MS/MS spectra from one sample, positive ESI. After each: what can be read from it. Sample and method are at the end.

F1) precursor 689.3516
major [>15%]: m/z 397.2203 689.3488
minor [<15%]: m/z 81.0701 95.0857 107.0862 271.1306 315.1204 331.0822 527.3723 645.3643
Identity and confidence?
Best ion formula, uncertain: C35H54NaO12+. Retention 690 s.
Peak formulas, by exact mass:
271.1306 C15H20NaO3+
397.2203 C19H34NaO7+
645.3643 C34H54NaO10+
689.3488 precursor

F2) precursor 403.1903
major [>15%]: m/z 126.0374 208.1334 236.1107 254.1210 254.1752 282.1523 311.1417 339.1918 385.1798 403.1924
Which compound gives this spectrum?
Ion C18H31N2O6S+, likely [M+H]+ of C18H30N2O6S; structure open. Retention 686 s.
Peak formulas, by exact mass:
126.0374 C6H8NS+
208.1334 C12H18NO2+
236.1107 C13H18NOS+
254.1210 C13H20NO2S+
254.1752 C14H24NO3+
282.1523 C15H24NO2S+
311.1417 C15H23N2O3S+
339.1918 C17H27N2O5+
385.1798 C18H29N2O5S+
403.1924 precursor

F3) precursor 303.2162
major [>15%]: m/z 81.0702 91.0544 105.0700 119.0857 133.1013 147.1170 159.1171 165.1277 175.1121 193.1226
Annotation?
Best ion formula, uncertain: C16H31O5+. Another ion of the same compound would help confirm this. Retention 695 s.
Peak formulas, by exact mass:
81.0702 C6H9+
91.0544 C7H7+
105.0700 C8H9+
119.0857 C9H11+
133.1013 C10H13+
147.1170 C11H15+
159.1171 C12H15+
165.1277 C11H17O+

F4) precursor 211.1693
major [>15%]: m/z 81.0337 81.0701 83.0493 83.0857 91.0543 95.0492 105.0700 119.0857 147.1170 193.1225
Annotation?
Ion C13H23O2+, likely [M+H]+ of C13H22O2; structure open. Retention 692 s.
Peak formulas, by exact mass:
81.0337 C5H5O+
81.0701 C6H9+
83.0493 C5H7O+
83.0857 C6H11+
91.0543 C7H7+
95.0492 C6H7O+
105.0700 C8H9+
147.1170 C11H15+

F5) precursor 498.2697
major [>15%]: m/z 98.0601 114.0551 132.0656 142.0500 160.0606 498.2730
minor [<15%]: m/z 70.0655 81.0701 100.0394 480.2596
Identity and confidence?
Best ion formula, uncertain: C25H40NO9+. Retention 683 s.
Peak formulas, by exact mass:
70.0655 C4H8N+
81.0701 C6H9+
98.0601 C5H8NO+
100.0394 C4H6NO2+
114.0551 C5H8NO2+
132.0656 C5H10NO3+
142.0500 C6H8NO3+
160.0606 C6H10NO4+
480.2596 C25H38NO8+
498.2730 precursor

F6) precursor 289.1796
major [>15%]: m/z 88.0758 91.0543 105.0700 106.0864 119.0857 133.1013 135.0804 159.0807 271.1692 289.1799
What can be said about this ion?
Precursor loses H2O to 271.1692. Small ions: 133.1013 C10H13+, 119.0857 C9H11+, 105.0700 C8H9+, 91.0543 C7H7+, 88.0758 C4H10NO+. No formula scored well. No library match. Retention 689 s.

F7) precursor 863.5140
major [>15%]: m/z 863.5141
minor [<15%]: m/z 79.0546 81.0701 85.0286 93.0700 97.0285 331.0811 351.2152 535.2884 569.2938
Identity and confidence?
Small ions: 97.0285 C5H5O2+, 93.0700 C7H9+, 85.0286 C4H5O2+, 81.0701 C6H9+, 79.0546 C6H7+. No formula scored well. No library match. Retention 688 s.

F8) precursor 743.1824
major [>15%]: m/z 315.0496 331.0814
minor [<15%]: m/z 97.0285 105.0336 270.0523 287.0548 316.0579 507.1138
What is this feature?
Tentative formulas, best first: C35H35O18+ (100% of fragment height). Top candidate: [M+H]+ of C35H34O18. Under C35H35O18+: fragment formulas: 507.1138 C23H23O13+, 331.0814 C17H15O7+, 315.0496 C16H11O7+, 97.0285 C5H5O2+. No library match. Retention 692 s.

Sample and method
Study organism: Solanum lycopersicum
Acquired on: Q Exactive
Preparation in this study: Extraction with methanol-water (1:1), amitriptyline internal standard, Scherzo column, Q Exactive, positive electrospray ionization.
Extract: methanol-water (1:1)
Method: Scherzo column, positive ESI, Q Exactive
Study: Tomato Endophyte Positive Mode
MassIVE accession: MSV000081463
